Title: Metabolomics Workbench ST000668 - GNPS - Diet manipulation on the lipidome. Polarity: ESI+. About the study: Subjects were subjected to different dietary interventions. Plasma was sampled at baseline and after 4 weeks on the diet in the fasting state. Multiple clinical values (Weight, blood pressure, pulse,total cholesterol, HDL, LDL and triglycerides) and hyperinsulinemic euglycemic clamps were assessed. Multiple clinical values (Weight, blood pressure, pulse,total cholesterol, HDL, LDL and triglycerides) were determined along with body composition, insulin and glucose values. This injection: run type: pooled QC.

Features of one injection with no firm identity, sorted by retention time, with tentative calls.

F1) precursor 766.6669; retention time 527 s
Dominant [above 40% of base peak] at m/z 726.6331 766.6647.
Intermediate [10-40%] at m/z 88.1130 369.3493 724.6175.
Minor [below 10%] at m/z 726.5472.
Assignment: Mass differences fit C3H6 to 724.6175. By mass alone: 88.1130 C5H14N+.

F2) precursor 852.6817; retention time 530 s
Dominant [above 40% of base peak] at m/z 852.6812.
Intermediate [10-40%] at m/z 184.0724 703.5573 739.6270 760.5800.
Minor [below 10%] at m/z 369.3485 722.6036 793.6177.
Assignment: Best ion formula, uncertain: C50H95NO7P+.

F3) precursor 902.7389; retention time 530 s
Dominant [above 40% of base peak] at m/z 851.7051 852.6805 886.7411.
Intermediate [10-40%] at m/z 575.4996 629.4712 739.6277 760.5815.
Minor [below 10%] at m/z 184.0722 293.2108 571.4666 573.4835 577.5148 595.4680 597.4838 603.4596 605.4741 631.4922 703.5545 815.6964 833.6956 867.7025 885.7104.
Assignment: Best ion formula, uncertain: C55H100NO8+. Likely class: Glycerolipids. This scan alone may not settle the call.
Fragment ions: 571.4666 = C37H63O4+; 573.4835 = C37H65O4+; 575.4996 = C37H67O4+; 597.4838 = C39H65O4+; 603.4596 = C37H63O6+; 605.4741 = C37H65O6+; 629.4712 = C39H65O6+; 631.4922 = C39H67O6+; 703.5545 = C43H75O7+; 739.6277 = C48H83O5+; 885.7104 = C55H97O8+

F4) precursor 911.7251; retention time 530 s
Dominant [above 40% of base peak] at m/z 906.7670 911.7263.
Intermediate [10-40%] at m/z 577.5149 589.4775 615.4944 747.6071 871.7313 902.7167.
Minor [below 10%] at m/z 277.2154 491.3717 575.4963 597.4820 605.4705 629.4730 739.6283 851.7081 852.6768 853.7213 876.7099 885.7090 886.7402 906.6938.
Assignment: Composition C55H100NaO8+; not identified further. Likely class: Glycerolipids. Another ion of the same compound would help confirm this.
Fragment ions: 575.4963 = C35H68NaO4+; 851.7081 = C53H96NaO6+; 911.7263 = precursor

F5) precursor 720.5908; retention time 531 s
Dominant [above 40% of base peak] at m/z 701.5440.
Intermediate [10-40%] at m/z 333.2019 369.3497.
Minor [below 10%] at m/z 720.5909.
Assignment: Best ion formula, uncertain: C45H79NNaO4+. Another ion of the same compound would help confirm this. Much of the strong signal is not assigned to this ion.

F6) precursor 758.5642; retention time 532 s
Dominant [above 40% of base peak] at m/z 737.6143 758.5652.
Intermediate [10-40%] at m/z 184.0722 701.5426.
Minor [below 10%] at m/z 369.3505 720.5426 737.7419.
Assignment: Best ion formula, uncertain: C42H81NO8P+.

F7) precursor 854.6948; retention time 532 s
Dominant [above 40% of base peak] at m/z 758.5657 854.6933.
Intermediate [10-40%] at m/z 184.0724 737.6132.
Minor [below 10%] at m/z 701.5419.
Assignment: Best ion formula, uncertain: C50H97NO7P+. This scan alone may not settle the call.

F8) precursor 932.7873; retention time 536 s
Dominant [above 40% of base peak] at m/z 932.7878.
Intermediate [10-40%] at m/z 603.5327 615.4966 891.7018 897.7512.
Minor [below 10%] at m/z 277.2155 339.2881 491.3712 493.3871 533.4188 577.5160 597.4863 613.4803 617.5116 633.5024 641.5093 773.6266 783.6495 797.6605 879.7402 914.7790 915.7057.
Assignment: Composition C57H106NO8+; not identified further. Likely class: Glycerolipids.
Fragment ions: 277.2155 = C18H29O2+; 491.3712 = C30H51O5+; 493.3871 = C30H53O5+; 533.4188 = C33H57O5+; 577.5160 = C37H69O4+; 603.5327 = C39H71O4+; 615.4966 = C39H67O5+; 617.5116 = C39H69O5+; 633.5024 = C39H69O6+; 773.6266 = C48H85O7+; 879.7402 = C57H99O6+; 897.7512 = C57H101O7+; 932.7878 = precursor
